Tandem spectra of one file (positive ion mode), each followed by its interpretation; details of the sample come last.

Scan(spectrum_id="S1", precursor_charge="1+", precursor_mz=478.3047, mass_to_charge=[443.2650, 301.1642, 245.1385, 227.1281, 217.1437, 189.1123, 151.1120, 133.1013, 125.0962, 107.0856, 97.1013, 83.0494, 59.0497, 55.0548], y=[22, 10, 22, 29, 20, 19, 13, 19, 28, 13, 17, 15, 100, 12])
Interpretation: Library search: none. No confident formula. Low-mass fragments fit 151.1120 C10H15O+, 107.0856 C8H11+, 97.1013 C7H13+, 83.0494 C5H7O+, 59.0497 C3H7O+, 55.0548 C4H7+. Elutes at 3.8 min.

Scan(spectrum_id="S2", precursor_charge="1+", precursor_mz=643.3346, mass_to_charge=[518.2491, 500.2389, 482.2288, 433.1968, 400.2234, 347.1602, 308.1123, 304.1734, 303.1698, 180.1020, 166.0864, 126.0914, 124.0758, 83.0857], y=[5, 10, 5, 9, 9, 6, 6, 6, 100, 30, 6, 11, 4, 6], ann=["C26H36N3O8+", "C26H34N3O7+", "C26H32N3O6+", "C22H29N2O7+", "C22H30N3O4+", "C18H23N2O5+", "C15H18NO6+", "", "C17H23N2O3+", "C10H14NO2+", "C9H12NO2+", "C7H12NO+", "", "C6H11+"])
Interpretation: C33H47N4O9+; most likely C33H46N4O9 as [M+H]+. No structure assigned. Elutes at 3.5 min.

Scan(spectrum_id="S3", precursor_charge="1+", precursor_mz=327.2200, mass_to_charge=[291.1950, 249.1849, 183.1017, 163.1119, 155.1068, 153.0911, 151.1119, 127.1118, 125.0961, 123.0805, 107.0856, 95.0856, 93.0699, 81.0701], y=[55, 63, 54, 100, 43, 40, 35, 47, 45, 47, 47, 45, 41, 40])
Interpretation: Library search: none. No confident formula. Low-mass fragments fit 163.1119 C11H15O+, 151.1119 C10H15O+, 127.1118 C8H15O+, 107.0856 C8H11+, 95.0856 C7H11+, 93.0699 C7H9+, 81.0701 C6H9+. Elutes at 3.5 min.

Scan(spectrum_id="S4", precursor_charge="1+", precursor_mz=611.3456, mass_to_charge=[611.3446, 486.2602, 471.2688, 470.2653, 346.1846, 345.1814, 303.1699, 285.1595, 180.1021, 166.0865, 142.0864, 126.0915, 124.0758, 83.0858], y=[46, 24, 4, 49, 6, 100, 4, 4, 15, 21, 10, 6, 14, 5], ann=["C33H47N4O7+ precursor", "C26H36N3O6+", "", "C26H36N3O5+", "", "C19H25N2O4+", "", "", "C10H14NO2+", "C9H12NO2+", "C7H12NO2+", "C7H12NO+", "C7H10NO+", "C6H11+"])
Interpretation: C33H47N4O7+; most likely C33H46N4O7 as [M+H]+. No structure assigned. Class: Tetrapyrroles and derivatives. Elutes at 3.0 min.
Chance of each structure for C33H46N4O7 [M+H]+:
  CCC1C(C=C2NC(Cc3[nH]c(CC4NC(=O)C(C(C)O)=C4C)c(C)c3CCC(=O)O)=C(CCC(=O)O)C2C)NC(=O)C1C: 9%
  CCC1C(CC2=NC(Cc3[nH]c(CC4NC(=O)C(CCO)=C4C)c(C)c3CCC(=O)O)C(CCC(=O)O)=C2C)NC(=O)C1C (in silico): 7%
  CCC1=C(C)C(Cc2[nH]c(Cc3[nH]c(CC4NC(=O)C(C)C4CCO)c(C)c3CCC(=O)O)c(CCC(=O)O)c2C)NC1=O (in silico): 4%
  other: 80%

Scan(spectrum_id="S5", precursor_charge="1+", precursor_mz=607.3276, mass_to_charge=[607.3286, 589.3185, 502.2701, 484.2597, 413.2224, 315.1697, 301.1543, 238.1228, 226.1230, 188.1071, 184.0759, 166.0865, 131.0493, 98.0965], y=[84, 11, 12, 13, 14, 18, 19, 14, 20, 69, 15, 28, 100, 11], ann=["C37H43N4O4+ precursor", "C37H41N4O3+ loss of H2O", "C30H36N3O4+", "C30H34N3O3+", "C27H29N2O2+", "C18H23N2O3+", "C17H21N2O3+", "C16H16NO+", "C15H16NO+", "C12H14NO+", "C12H10NO+", "C9H12NO2+", "C9H7O+", "C6H12N+"])
Interpretation: Ion formula probably C37H43N4O4+. Elutes at 3.8 min.

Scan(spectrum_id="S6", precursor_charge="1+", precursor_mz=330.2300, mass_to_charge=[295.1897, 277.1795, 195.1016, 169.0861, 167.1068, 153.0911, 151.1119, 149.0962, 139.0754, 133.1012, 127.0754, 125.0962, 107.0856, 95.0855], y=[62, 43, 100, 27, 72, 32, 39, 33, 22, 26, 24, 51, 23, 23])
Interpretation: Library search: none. No confident formula. Low-mass fragments fit 151.1119 C10H15O+, 127.0754 C7H11O2+, 107.0856 C8H11+, 95.0855 C7H11+. Elutes at 3.2 min.

Scan(spectrum_id="S7", precursor_charge="1+", precursor_mz=472.2438, mass_to_charge=[472.2437, 347.1605, 303.1699, 181.1057, 180.1020, 168.0657, 124.0758], y=[3, 27, 28, 3, 100, 6, 5], ann=["C25H34N3O6+ precursor", "C18H23N2O5+", "C17H23N2O3+", "", "C10H14NO2+", "C8H10NO3+", "C7H10NO+"])
Interpretation: C25H34N3O6+; most likely C25H33N3O6 as [M+H]+. No structure assigned. A better scan would help confirm this. Elutes at 3.2 min.

Scan(spectrum_id="S8", precursor_charge="1+", precursor_mz=346.2226, mass_to_charge=[293.2111, 275.2006, 211.1694, 155.1067, 143.1068, 127.1118, 125.0962, 123.0805, 107.0856, 99.0441, 97.1013, 85.0650, 71.0495, 59.0497], y=[31, 34, 25, 27, 64, 28, 100, 29, 71, 28, 25, 27, 38, 64], ann=["", "", "C13H23O2+", "C9H15O2+", "C8H15O2+", "C8H15O+", "", "", "C8H11+", "C5H7O2+", "C7H13+", "C5H9O+", "C4H7O+", "C3H7O+"])
Interpretation: C17H32NO6+; most likely C17H28O6 as [M+NH4]+. No structure assigned. Elutes at 3.0 min.

Scan(spectrum_id="S9", precursor_charge="1+", precursor_mz=143.1067, mass_to_charge=[143.1068, 125.0961, 107.0856, 97.1013, 88.0233, 85.0649, 83.0857, 81.0701, 79.0181, 71.0495, 70.0129, 69.0702, 69.0338, 55.0548], y=[12, 53, 48, 100, 44, 37, 62, 16, 80, 63, 11, 15, 12, 82], ann=["C8H15O2+ precursor", "", "C8H11+ loss of 2 H2O", "C7H13+ loss of CH2O2", "", "C5H9O+ loss of C3H6O", "C6H11+ loss of C2H4O2", "C6H9+ loss of C2H6O2", "", "C4H7O+ loss of C4H8O", "", "C5H9+ loss of C3H6O2", "C4H5O+ loss of C4H10O", "C4H7+ loss of C4H8O2"])
Interpretation: C8H15O2+; most likely C8H14O2 as [M+H]+. No structure assigned. Elutes at 3.0 min.

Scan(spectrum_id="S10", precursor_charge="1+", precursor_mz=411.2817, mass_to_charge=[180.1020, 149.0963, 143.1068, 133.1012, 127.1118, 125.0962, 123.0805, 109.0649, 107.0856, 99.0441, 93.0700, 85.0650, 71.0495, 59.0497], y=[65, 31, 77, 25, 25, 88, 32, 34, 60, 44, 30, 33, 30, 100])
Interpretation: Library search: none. No confident formula. Low-mass fragments fit 149.0963 C10H13O+, 143.1068 C8H15O2+, 127.1118 C8H15O+, 109.0649 C7H9O+, 107.0856 C8H11+, 99.0441 C5H7O2+, 93.0700 C7H9+, 85.0650 C5H9O+, 71.0495 C4H7O+, 59.0497 C3H7O+. Elutes at 3.4 min.

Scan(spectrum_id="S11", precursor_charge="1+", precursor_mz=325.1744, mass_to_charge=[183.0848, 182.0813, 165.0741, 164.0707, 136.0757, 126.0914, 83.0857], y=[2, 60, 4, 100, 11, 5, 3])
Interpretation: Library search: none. Ranked ion formulas (unconfirmed): C16H25N2O5+ (88% of fragment height). Low-mass fragments fit 136.0757 C8H10NO+, 126.0914 C7H12NO+. Elutes at 2.6 min.

Scan(spectrum_id="S12", precursor_charge="1+", precursor_mz=179.1069, mass_to_charge=[179.1065, 161.0962, 151.1119, 147.0439, 137.0962, 133.1012, 119.0856, 119.0492, 107.0856, 105.0700, 95.0492, 93.0700, 91.0543, 58.0656], y=[53, 37, 11, 12, 12, 100, 41, 42, 13, 21, 11, 11, 25, 16], ann=["C11H15O2+ precursor", "C11H13O+ loss of H2O", "C10H15O+ loss of CO", "", "C9H13O+ loss of C2H2O", "", "C9H11+ loss of C2H4O2", "C8H7O+ loss of C3H8O", "C8H11+ loss of C3H4O2", "C8H9+ loss of C3H6O2", "C6H7O+ loss of C5H8O", "C7H9+ loss of C4H6O2", "C7H7+ loss of C4H8O2", ""])
Interpretation: C11H15O2+; most likely C11H14O2 as [M+H]+. No structure assigned. Elutes at 2.3 min.
Chance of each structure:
  Loliolide, CC1(C)CC(O)CC2(C)OC(=O)C=C12 as [M+H-H2O]+: 19%
  4a,7-dimethyl-6,8a-dihydro-5H-chromen-2-one, CC1=CC2OC(=O)C=CC2(C)CC1 as [M+H]+: 4%
  other: 77%

Scan(spectrum_id="S13", precursor_charge="1+", precursor_mz=330.2281, mass_to_charge=[277.1796, 213.1122, 195.1017, 167.1432, 167.1069, 153.0912, 149.1327, 149.0963, 125.0598, 121.1013, 109.1013, 107.0856, 95.0856, 93.0700], y=[99, 55, 50, 100, 52, 25, 42, 28, 58, 24, 31, 30, 31, 25], ann=["C17H25O3+ loss of 2 H2O + NH3", "C11H17O4+", "", "C11H19O+", "C10H15O2+", "C9H13O2+", "C11H17+", "C10H13O+", "C7H9O2+", "", "C8H13+", "C8H11+", "C7H11+", "C7H9+"])
Interpretation: C17H32NO5+; most likely C17H28O5 as [M+NH4]+. No structure assigned. Elutes at 3.0 min.

Scan(spectrum_id="S14", precursor_charge="1+", precursor_mz=143.1067, mass_to_charge=[143.1067, 125.0961, 107.0855, 97.1012, 88.0232, 85.0649, 83.0857, 83.0493, 79.0181, 73.0651, 71.0495, 69.0338, 57.0704, 55.0548], y=[18, 49, 63, 45, 32, 57, 26, 11, 59, 14, 100, 11, 13, 33], ann=["C8H15O2+ precursor", "", "C8H11+ loss of 2 H2O", "C7H13+ loss of CH2O2", "", "C5H9O+ loss of C3H6O", "C6H11+ loss of C2H4O2", "C5H7O+ loss of C3H8O", "", "C4H9O+ loss of C4H6O", "C4H7O+ loss of C4H8O", "C4H5O+ loss of C4H10O", "C4H9+ loss of C4H6O2", "C4H7+ loss of C4H8O2"])
Interpretation: C8H15O2+; most likely C8H14O2 as [M+H]+. No structure assigned. Elutes at 2.5 min.

Scan(spectrum_id="S15", precursor_charge="1+", precursor_mz=346.2600, mass_to_charge=[329.1957, 293.2106, 293.1744, 275.2002, 193.1588, 167.1068, 153.0911, 149.0962, 143.1067, 137.0598, 127.0754, 125.0961, 107.0855, 99.0441], y=[84, 43, 75, 47, 45, 76, 45, 50, 47, 100, 63, 43, 44, 65], ann=["", "C18H29O3+ loss of 2 H2O + NH3", "", "C18H27O2+ loss of H9NO3", "", "C10H15O2+", "C9H13O2+", "C10H13O+", "C8H15O2+", "C8H9O2+", "C7H11O2+", "", "C8H11+", "C5H7O2+"])
Interpretation: C18H36NO5+; most likely C18H32O5 as [M+NH4]+. No structure assigned. Elutes at 2.9 min.

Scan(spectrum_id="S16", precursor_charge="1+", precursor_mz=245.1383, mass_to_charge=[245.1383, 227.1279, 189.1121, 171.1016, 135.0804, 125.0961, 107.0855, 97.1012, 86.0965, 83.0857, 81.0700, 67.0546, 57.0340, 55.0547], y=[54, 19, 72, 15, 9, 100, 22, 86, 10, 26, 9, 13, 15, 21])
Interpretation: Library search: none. No confident formula. Neutral losses: H2O to 227.1279, C6H10O5 to 83.0857. Low-mass fragments fit 107.0855 C8H11+, 97.1012 C7H13+, 86.0965 C5H12N+, 83.0857 C6H11+, 81.0700 C6H9+, 67.0546 C5H7+, 57.0340 C3H5O+, 55.0547 C4H7+. Elutes at 2.5 min.

Scan(spectrum_id="S17", precursor_charge="1+", precursor_mz=225.1484, mass_to_charge=[207.1376, 189.1273, 179.1066, 167.1068, 149.0962, 147.1169, 125.0961, 123.0805, 121.1012, 119.0856, 109.0648, 107.0856, 99.0441, 71.0495], y=[51, 21, 22, 57, 100, 27, 64, 37, 31, 26, 24, 35, 63, 22], ann=["C13H19O2+ loss of H2O", "C13H17O+ loss of 2 H2O", "C11H15O2+ loss of C2H6O", "C10H15O2+ loss of C3H6O", "C10H13O+ loss of C3H8O2", "C11H15+ loss of C2H6O3", "", "", "", "C9H11+", "C7H9O+", "C8H11+", "C5H7O2+", "C4H7O+"])
Interpretation: C13H21O3+; most likely C13H20O3 as [M+H]+. No structure assigned. Elutes at 2.4 min.

Scan(spectrum_id="S18", precursor_charge="1+", precursor_mz=197.1174, mass_to_charge=[197.1169, 179.1544, 179.1068, 161.0962, 151.1119, 151.0392, 137.0961, 137.0598, 135.1168, 133.1012, 126.0914, 109.0649, 107.0856, 95.0604], y=[31, 100, 57, 23, 17, 21, 16, 29, 17, 34, 17, 21, 22, 31], ann=["C11H17O3+ precursor", "", "C11H15O2+ loss of H2O", "C11H13O+ loss of 2 H2O", "C10H15O+ loss of CH2O2", "", "C9H13O+ loss of C2H4O2", "C8H9O2+ loss of C3H8O", "C10H15+ loss of CH2O3", "", "", "C7H9O+ loss of C4H8O2", "C8H11+ loss of C3H6O3", ""])
Interpretation: C11H17O3+; most likely C11H16O3 as [M+H]+. No structure assigned. Elutes at 2.4 min.
Chance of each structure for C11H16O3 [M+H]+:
  Loliolide, CC1(C)CC(O)CC2(C)OC(=O)C=C12: 28%
  other: 72%

Scan(spectrum_id="S19", precursor_charge="1+", precursor_mz=290.2318, mass_to_charge=[227.1643, 209.1537, 191.1432, 161.0963, 151.1118, 133.1012, 127.1118, 127.0754, 123.0805, 109.1013, 107.0856, 99.0442, 95.0856, 71.0495], y=[100, 59, 18, 12, 38, 45, 67, 12, 19, 60, 15, 18, 14, 12], ann=["C13H23O3+ loss of C2H9NO", "C13H21O2+ loss of C2H11NO2", "C13H19O+ loss of C2H13NO3", "", "C10H15O+", "", "C8H15O+", "C7H11O2+", "", "C8H13+", "C8H11+", "C5H7O2+", "C7H11+", "C4H7O+"])
Interpretation: C15H32NO4+; most likely C15H28O4 as [M+NH4]+. No structure assigned. Elutes at 2.5 min.

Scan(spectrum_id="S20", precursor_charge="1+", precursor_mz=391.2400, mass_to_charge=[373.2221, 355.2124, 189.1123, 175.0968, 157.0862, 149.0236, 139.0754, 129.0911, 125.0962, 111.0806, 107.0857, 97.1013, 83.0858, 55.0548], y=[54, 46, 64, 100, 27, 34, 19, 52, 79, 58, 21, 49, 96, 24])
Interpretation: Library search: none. No confident formula. Low-mass fragments fit 157.0862 C8H13O3+, 129.0911 C7H13O2+, 111.0806 C7H11O+, 107.0857 C8H11+, 97.1013 C7H13+, 83.0858 C6H11+, 55.0548 C4H7+. Elutes at 3.8 min.

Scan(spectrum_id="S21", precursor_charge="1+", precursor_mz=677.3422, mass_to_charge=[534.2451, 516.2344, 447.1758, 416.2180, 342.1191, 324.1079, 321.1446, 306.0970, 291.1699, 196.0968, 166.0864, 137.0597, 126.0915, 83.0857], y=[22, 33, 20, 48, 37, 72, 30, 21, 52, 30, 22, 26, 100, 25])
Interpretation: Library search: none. No confident formula. Low-mass fragments fit 126.0915 C7H12NO+, 83.0857 C6H11+. Elutes at 3.2 min.

Scan(spectrum_id="S22", precursor_charge="1+", precursor_mz=293.2112, mass_to_charge=[293.2112, 275.2000, 183.1019, 168.1021, 165.0912, 151.1119, 149.0963, 123.0805, 109.0649, 108.0809, 107.0856, 99.0442, 95.0857, 81.0701], y=[45, 41, 55, 100, 33, 32, 36, 41, 46, 33, 37, 39, 40, 53], ann=["C18H29O3+ precursor", "C18H27O2+ loss of H2O", "C10H15O3+", "", "C10H13O2+", "C10H15O+", "C10H13O+", "", "C7H9O+", "", "C8H11+", "C5H7O2+", "C7H11+", "C6H9+"])
Interpretation: C18H29O3+; most likely C18H28O3 as [M+H]+. No structure assigned. Elutes at 3.7 min.

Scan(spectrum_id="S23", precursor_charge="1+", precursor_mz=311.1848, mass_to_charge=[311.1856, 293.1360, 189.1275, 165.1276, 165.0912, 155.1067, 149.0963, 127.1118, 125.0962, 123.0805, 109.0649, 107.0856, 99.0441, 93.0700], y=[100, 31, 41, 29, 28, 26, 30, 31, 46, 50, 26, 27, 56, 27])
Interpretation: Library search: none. No confident formula. Neutral losses: C6H10O4 to 165.1276. Low-mass fragments fit 165.1276 C11H17O+, 155.1067 C9H15O2+, 149.0963 C10H13O+, 127.1118 C8H15O+, 109.0649 C7H9O+, 107.0856 C8H11+, 99.0441 C5H7O2+, 93.0700 C7H9+. Elutes at 2.4 min.

Scan(spectrum_id="S24", precursor_charge="1+", precursor_mz=163.1120, mass_to_charge=[163.1119, 145.1012, 144.0809, 136.0758, 135.1169, 135.0806, 131.0493, 121.1013, 119.0857, 107.0856, 103.0544, 93.0700, 81.0701, 79.0545], y=[100, 40, 31, 51, 26, 22, 86, 25, 17, 41, 31, 35, 21, 18], ann=["C11H15O+ precursor", "C11H13+ loss of H2O", "", "", "C10H15+ loss of CO", "C9H11O+ loss of C2H4", "", "", "C9H11+ loss of C2H4O", "C8H11+ loss of C3H4O", "C8H7+ loss of C3H8O", "C7H9+ loss of C4H6O", "C6H9+ loss of C5H6O", "C6H7+ loss of C5H8O"])
Interpretation: The ion is C11H15O+. Elutes at 3.1 min.
Chance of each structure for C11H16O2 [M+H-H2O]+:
  Dihydroactinidiolide, CC1(C)CCCC2(C)OC(=O)C=C12: 4%
  3-hydroxy-3,7-dimethyl-2,3a,4,7a-tetrahydro-1H-inden-5-one, CC1=CC(=O)CC2C1CCC2(C)O: 4%
  CCC(O)C=CC=CC=CC(C)=O (in silico): 3%
  other: 89%

Scan(spectrum_id="S25", precursor_charge="1+", precursor_mz=643.3351, mass_to_charge=[500.2384, 303.1699, 275.1752, 206.0814, 191.0704, 181.0497, 180.1021, 168.1022, 167.0705, 166.0863, 162.0913, 150.0914, 126.0914, 83.0858], y=[20, 92, 21, 29, 99, 100, 58, 21, 66, 20, 19, 25, 35, 16], ann=["C26H34N3O7+", "C17H23N2O3+", "C16H23N2O2+", "C11H12NO3+", "C11H11O3+", "C9H9O4+", "C10H14NO2+", "C9H14NO2+", "C9H11O3+", "C9H12NO2+", "C10H12NO+", "C9H12NO+", "C7H12NO+", "C6H11+"])
Interpretation: Ion formula probably C33H47N4O9+. A better scan would help confirm this. Elutes at 3.7 min.

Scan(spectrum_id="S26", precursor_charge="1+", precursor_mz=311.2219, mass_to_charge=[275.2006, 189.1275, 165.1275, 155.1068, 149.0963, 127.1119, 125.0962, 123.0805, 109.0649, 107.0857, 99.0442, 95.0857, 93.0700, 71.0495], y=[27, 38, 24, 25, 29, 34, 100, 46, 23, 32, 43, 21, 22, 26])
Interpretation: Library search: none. No confident formula. Neutral losses: 2 H2O to 275.2006. Low-mass fragments fit 165.1275 C11H17O+, 155.1068 C9H15O2+, 149.0963 C10H13O+, 127.1119 C8H15O+, 109.0649 C7H9O+, 107.0857 C8H11+, 99.0442 C5H7O2+, 95.0857 C7H11+, 93.0700 C7H9+, 71.0495 C4H7O+. Elutes at 2.3 min.

Scan(spectrum_id="S27", precursor_charge="1+", precursor_mz=661.3436, mass_to_charge=[393.1667, 353.1710, 351.1552, 335.1598, 323.1599, 317.1492, 303.1697, 291.1697, 207.1130, 181.1337, 181.0495, 180.1020, 166.0864, 126.0914], y=[18, 96, 62, 100, 49, 26, 85, 25, 61, 80, 22, 73, 31, 36], ann=["C19H25N2O7+", "C17H25N2O6+", "C17H23N2O6+", "C17H23N2O5+", "C16H23N2O5+", "C17H21N2O4+", "C17H23N2O3+", "C16H23N2O3+", "C11H15N2O2+", "C10H17N2O+", "C9H9O4+", "C10H14NO2+", "C9H12NO2+", "C7H12NO+"])
Interpretation: Ion formula probably C33H49N4O10+. A better scan would help confirm this. Elutes at 3.2 min.

Scan(spectrum_id="S28", precursor_charge="1+", precursor_mz=639.3766, mass_to_charge=[593.3339, 469.2549, 468.2498, 345.1782, 344.1736, 343.1656, 329.1500, 301.1543, 289.1539, 285.1591, 245.1284, 180.1021, 126.0914, 83.0858], y=[62, 12, 97, 7, 100, 35, 12, 42, 7, 11, 8, 13, 9, 9], ann=["C33H45N4O6+ loss of C2H6O", "", "C26H34N3O5+", "", "C19H24N2O4+•", "C19H23N2O4+", "C18H21N2O4+", "C17H21N2O3+", "C16H21N2O3+", "C17H21N2O2+", "C14H17N2O2+", "C10H14NO2+", "C7H12NO+", "C6H11+"])
Interpretation: Ion formula probably C35H51N4O7+. Class: Tetrapyrroles and derivatives. Elutes at 3.6 min.

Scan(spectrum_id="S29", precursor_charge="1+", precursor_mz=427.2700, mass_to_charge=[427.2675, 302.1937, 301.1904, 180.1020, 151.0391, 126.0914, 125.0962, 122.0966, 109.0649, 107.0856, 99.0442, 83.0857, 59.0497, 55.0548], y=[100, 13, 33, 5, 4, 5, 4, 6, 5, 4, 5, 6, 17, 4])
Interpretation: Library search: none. No confident formula. Low-mass fragments fit 126.0914 C7H12NO+, 122.0966 C8H12N+, 109.0649 C7H9O+, 107.0856 C8H11+, 99.0442 C5H7O2+, 83.0857 C6H11+, 59.0497 C3H7O+, 55.0548 C4H7+. Elutes at 3.5 min.

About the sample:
Species: Homo sapiens
Instrument: Q Exactive
Preparation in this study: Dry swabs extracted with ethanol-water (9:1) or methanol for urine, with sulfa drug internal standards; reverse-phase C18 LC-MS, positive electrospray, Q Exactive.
Method: C18 positive ESI, Q Exactive
Clinical group: healthy
Material: feces
Extract: ethanol-water (9:1)
Study: Amerindians UrbanizationGradient
